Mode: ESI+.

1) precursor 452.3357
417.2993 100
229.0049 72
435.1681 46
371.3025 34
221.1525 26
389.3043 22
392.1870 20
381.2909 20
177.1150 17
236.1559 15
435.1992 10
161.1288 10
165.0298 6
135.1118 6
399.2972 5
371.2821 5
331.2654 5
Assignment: Tentative composition C26H46NO5+. RT = 34 s.
Fragment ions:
- 221.1525 C14H21O2+
- 236.1559 C18H20+•
- 331.2654 C22H35O2+
- 389.3043 C25H41O3+ loss of CH5NO2
- 417.2993 C26H41O4+ loss of H2O + NH3

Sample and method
Study design: Serum from breast cancer patients was profiled by untargeted metabolomics and lipidomics before and after 3 months of aromatase inhibitor therapy. Half of the patients stopped treatment within 6 months because of arthralgia; the other half stayed on therapy for at least 24 months without significant arthralgia. The aim is to find the effects of therapy and profile changes linked to symptoms.
Run type: pooled QC
Method: positive mode
Dataset: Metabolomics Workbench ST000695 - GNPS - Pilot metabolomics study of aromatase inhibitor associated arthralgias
